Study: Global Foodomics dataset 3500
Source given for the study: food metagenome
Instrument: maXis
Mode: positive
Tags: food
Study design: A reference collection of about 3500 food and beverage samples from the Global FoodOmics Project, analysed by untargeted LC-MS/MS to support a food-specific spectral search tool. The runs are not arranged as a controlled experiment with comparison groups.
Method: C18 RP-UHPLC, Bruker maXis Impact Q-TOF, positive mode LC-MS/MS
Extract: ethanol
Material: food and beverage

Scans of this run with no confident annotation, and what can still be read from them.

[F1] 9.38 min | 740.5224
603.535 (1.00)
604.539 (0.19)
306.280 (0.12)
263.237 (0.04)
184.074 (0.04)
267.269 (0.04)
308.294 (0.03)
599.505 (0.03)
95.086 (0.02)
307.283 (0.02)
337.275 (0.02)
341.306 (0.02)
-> Ion formula probably C41H75NO8P+. Likely class: Glycerophospholipids. Estimated probability 0.84.
Assigned peaks: 184.074 C5H15NO4P+ | 263.237 C18H31O+ | 306.280 C20H36NO+ | 603.535 C39H71O4+

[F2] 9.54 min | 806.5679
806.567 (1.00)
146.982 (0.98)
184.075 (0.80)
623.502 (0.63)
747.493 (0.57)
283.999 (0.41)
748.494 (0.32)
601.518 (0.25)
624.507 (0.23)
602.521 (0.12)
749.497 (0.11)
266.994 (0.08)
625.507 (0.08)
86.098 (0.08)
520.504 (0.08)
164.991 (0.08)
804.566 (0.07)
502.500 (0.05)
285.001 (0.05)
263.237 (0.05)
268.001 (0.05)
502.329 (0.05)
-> Ion formula probably C44H82NNaO8P+. Likely class: Glycerophospholipids. Estimated probability 0.74.
Assigned peaks: 86.098 C5H12N+ | 146.982 C2H5NaO4P+ | 502.329 C24H50NNaO6P+ | 601.518 C37H70NaO4+ | 748.494 C40H72NNaO8P+ | 806.567 precursor

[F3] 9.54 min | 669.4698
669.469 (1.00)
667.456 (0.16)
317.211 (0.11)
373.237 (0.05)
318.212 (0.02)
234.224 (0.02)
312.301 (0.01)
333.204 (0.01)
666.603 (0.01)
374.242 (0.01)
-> Formula candidates: C36H65N2O9+ (87% of fragment height). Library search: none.

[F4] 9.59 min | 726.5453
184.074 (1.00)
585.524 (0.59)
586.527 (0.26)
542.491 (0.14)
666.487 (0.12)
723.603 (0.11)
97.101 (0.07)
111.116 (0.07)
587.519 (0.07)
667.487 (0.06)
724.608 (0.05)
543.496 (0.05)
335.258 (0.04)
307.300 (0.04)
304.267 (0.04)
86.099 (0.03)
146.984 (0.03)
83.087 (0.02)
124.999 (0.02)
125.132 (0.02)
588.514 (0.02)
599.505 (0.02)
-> Ion formula probably C41H77NO7P+. Likely class: Glycerophospholipids. Estimated probability 0.76.
Assigned peaks: 97.101 C7H13+ | 184.074 C5H15NO4P+ | 307.300 C21H39O+ | 335.258 C21H35O3+ | 585.524 C39H69O3+ | 587.519 C35H72O4P+ | 666.487 C38H69NO6P+

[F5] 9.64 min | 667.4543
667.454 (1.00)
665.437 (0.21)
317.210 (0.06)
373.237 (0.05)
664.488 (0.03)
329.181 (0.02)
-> Ion formula probably C39H64NaO7+. This scan alone may not settle the call.

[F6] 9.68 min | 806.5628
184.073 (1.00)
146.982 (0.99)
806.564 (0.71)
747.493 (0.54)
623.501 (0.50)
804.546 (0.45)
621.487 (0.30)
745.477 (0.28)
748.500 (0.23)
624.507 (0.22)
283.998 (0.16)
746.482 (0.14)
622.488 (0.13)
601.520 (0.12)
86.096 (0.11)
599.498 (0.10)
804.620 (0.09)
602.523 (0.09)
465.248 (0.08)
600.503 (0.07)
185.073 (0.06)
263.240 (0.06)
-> Mass differences fit C3H9N to 747.493. Fragments with one fitting formula: 86.096 C5H12N+. No formula scored well. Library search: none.

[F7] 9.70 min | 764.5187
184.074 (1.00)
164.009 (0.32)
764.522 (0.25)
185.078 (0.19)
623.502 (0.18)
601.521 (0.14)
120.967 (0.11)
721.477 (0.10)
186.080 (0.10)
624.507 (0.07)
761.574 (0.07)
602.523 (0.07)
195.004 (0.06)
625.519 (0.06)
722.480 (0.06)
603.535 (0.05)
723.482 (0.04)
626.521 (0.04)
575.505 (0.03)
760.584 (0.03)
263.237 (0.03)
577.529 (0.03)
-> Ion formula probably C41H76NNaO8P+. Likely class: Glycerophospholipids. Estimated probability 0.58.
Assigned peaks: 164.009 C2H8NNaO4P+ | 195.004 C3H9NaO6P+ | 623.502 C39H68NaO4+ | 721.477 C39H71NaO8P+ | 722.480 C38H70NNaO8P+ | 764.522 precursor

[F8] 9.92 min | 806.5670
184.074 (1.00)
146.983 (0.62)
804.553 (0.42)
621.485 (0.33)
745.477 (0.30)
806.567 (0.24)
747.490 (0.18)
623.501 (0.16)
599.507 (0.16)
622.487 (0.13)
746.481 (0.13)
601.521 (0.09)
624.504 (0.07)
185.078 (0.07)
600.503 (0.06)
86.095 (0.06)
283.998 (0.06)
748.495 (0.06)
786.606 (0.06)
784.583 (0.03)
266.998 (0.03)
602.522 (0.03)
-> Ion C46H81NO8P+, likely [M+H]+ of C46H80NO8P; structure open. Likely class: Glycerophospholipids. This scan alone may not settle the call. Estimated probability 0.85.
Assigned peaks: 184.074 C5H15NO4P+ | 283.998 C10H7NO7P+ | 599.507 C39H67O4+ | 600.503 C38H66NO4+ | 601.521 C39H69O4+ | 621.485 C34H70O7P+ | 806.567 precursor

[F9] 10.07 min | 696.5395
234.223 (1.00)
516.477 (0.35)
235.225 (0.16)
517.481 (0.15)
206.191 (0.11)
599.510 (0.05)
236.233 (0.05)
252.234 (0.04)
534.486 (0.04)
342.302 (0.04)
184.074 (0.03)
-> Tentatively the lipid HexCer 34:3;O2 (C40H73NO8, [M+H]+). Estimated probability 0.58.
Assigned peaks: 206.191 C14H24N+ | 234.223 C16H28N+ | 252.234 C16H30NO+

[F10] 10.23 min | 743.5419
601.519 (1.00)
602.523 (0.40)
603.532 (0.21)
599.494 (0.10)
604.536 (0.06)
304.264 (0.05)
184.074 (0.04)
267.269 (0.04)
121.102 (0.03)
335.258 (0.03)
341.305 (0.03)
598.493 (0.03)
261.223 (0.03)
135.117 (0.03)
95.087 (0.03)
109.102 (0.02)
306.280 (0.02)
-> Likely the lipid PE 36:3 (C41H76NO8P, [M+H]+). The selected precursor is its M+1 isotope peak. Estimated probability 0.75.

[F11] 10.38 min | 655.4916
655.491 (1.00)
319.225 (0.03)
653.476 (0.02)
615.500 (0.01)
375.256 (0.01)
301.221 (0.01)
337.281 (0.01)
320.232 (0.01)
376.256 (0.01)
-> Ion C39H68NaO6+, likely [M+Na]+ of C39H68O6; structure open. Likely class: Glycerolipids. Estimated probability 0.74.
Assigned peaks: 319.225 C18H32NaO3+ | 375.256 C23H35O4+ | 655.491 precursor

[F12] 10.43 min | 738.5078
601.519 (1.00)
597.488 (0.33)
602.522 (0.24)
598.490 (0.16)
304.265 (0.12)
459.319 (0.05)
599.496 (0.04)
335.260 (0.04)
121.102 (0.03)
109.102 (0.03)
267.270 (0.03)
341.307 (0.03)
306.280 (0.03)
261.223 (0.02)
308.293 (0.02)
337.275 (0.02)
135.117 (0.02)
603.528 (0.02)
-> Ion C39H74NNaO8P+, likely [M+Na]+ of C39H74NO8P; structure open. Likely class: Glycerophospholipids. Estimated probability 0.80.
Assigned peaks: 304.265 C20H34NO+ | 335.260 C21H35O3+ | 597.488 C37H66NaO4+ | 601.519 C37H70NaO4+

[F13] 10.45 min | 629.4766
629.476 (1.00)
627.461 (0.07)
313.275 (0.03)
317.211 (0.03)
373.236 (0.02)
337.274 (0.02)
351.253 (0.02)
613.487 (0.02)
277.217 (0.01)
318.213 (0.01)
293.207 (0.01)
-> Composition C37H66NaO6+; not identified further. Likely class: Glycerolipids. Estimated probability 0.94.
Assigned peaks: 277.217 C18H29O2+ | 313.275 C19H37O3+ | 373.236 C21H34NaO4+ | 629.476 precursor

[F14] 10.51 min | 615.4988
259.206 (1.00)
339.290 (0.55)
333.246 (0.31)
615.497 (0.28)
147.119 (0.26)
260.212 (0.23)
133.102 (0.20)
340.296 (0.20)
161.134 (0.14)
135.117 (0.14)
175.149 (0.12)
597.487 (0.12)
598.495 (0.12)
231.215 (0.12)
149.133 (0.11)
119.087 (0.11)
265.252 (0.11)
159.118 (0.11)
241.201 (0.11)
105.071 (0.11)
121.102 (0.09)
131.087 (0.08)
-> Ion C39H67O5+, likely [M+H]+ of C39H66O5; structure open. Likely class: Glycerolipids. Estimated probability 0.92.
Assigned peaks: 105.071 C8H9+ | 119.087 C9H11+ | 121.102 C9H13+ | 133.102 C10H13+ | 135.117 C10H15+ | 149.133 C11H17+ | 159.118 C12H15+ | 161.134 C12H17+ | 175.149 C13H19+ | 259.206 C18H27O+ | 333.246 C21H33O3+ | 339.290 C21H39O3+ | 597.487 C39H65O4+ | 598.495 C39H66O4+• | 615.497 precursor

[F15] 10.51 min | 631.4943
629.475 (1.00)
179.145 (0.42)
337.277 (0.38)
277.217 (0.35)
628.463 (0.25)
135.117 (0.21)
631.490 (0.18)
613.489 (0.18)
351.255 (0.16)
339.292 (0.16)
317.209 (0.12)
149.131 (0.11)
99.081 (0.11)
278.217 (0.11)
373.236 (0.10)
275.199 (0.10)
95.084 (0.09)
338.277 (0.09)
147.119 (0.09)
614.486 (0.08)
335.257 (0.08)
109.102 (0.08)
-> Composition C39H67O6+; not identified further. This scan alone may not settle the call. Estimated probability 0.94.
Assigned peaks: 99.081 C6H11O+ | 109.102 C8H13+ | 135.117 C10H15+ | 179.145 C12H19O+ | 277.217 C18H29O2+ | 337.277 C21H37O3+ | 339.292 C21H39O3+ | 351.255 C21H35O4+ | 613.489 C39H65O5+ | 631.490 precursor

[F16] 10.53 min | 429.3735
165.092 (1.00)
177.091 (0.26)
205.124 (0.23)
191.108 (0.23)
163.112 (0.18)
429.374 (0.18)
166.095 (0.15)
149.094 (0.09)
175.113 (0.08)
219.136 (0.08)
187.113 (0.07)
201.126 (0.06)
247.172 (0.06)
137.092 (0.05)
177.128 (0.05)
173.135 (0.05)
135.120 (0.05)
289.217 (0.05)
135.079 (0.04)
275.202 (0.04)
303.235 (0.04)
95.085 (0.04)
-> Ion C29H49O2+, likely [M+H]+ of C29H48O2; structure open. Likely class: Prenol lipids. Estimated probability 0.73.
Chance of each structure for C29H48O2 [M+H]+: C=C(C)CCCC(C)CCCC(C)CCCC1(C)CCc2c(C)c(O)c(C)c(C)c2O1: 30% | C=C(C)C(CCC(C)CCCC(C)C)CCC1(C)CCc2c(C)c(O)c(C)c(C)c2O1: 3% | other: 67%
Assigned peaks: 163.112 C11H15O+ | 165.092 C10H13O2+ | 175.113 C12H15O+ | 177.091 C11H13O2+ | 177.128 C12H17O+ | 187.113 C13H15O+ | 191.108 C12H15O2+ | 205.124 C13H17O2+ | 247.172 C16H23O2+ | 275.202 C18H27O2+ | 289.217 C19H29O2+ | 429.374 precursor

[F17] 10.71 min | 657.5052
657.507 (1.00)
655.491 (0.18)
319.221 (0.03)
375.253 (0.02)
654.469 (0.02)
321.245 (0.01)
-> Composition C39H70NaO6+; not identified further.

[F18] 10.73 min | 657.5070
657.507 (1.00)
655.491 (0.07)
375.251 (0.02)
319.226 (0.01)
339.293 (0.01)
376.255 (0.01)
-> Composition C39H70NaO6+; not identified further.

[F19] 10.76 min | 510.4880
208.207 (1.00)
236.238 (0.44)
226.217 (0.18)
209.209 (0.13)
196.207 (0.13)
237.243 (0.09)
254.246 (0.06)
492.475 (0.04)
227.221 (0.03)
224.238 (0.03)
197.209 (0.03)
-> Likely the lipid Cer 32:1;O2 (C32H63NO3, [M+H]+). Estimated probability 0.73.
Assigned peaks: 196.207 C13H26N+ | 208.207 C14H26N+ | 226.217 C14H28NO+ | 236.238 C16H30N+

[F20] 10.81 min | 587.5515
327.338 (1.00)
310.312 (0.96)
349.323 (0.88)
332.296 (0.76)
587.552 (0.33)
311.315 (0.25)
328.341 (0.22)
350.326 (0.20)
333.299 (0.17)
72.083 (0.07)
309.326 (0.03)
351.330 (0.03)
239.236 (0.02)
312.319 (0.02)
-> Ion C38H71N2O2+, likely [M+H]+ of C38H70N2O2; structure open. Likely class: Fatty Acyls. Estimated probability 0.89.
Chance of each structure for C38H70N2O2 [M+H]+: CCC=CCC=CCC=CCCCCCCCC(=O)NCCCCNC(=O)CCCCCCCCCCCCCCC (in silico): 17% | other: 83%
Assigned peaks: 310.312 C20H40NO+ | 327.338 C20H43N2O+ | 332.296 C22H38NO+ | 349.323 C22H41N2O+ | 587.552 precursor

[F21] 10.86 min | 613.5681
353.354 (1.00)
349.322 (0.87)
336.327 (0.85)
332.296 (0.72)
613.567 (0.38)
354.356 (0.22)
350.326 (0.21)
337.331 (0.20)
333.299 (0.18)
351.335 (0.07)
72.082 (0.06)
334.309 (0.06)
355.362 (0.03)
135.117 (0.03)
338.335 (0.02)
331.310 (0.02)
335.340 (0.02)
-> Ion C40H73N2O2+, likely [M+H]+ of C40H72N2O2; structure open. This scan alone may not settle the call. Estimated probability 0.91.
Chance of each structure for C40H72N2O2 [M+H]+: CCCCCC=CCC=CCCCCCCCC(=O)NCCCCNC(=O)CCCCCCCC=CCC=CCCCCC: 42% | CCCCCC=CCC=CCCCCCCCC(=O)NCC(C)CNC(=O)CCCCCCCC=CCC=CCCCCC: 26% | other: 32%
Assigned peaks: 72.082 C4H10N+ | 332.296 C22H38NO+ | 336.327 C22H42NO+ | 349.322 C22H41N2O+ | 353.354 C22H45N2O+ | 613.567 precursor

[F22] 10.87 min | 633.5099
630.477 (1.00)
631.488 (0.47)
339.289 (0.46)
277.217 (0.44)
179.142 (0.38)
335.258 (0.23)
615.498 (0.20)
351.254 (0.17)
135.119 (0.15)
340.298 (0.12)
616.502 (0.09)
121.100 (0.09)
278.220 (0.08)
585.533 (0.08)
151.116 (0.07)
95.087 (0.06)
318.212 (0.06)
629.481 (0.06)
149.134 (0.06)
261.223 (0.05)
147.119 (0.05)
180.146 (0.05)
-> Composition C39H69O6+; not identified further.
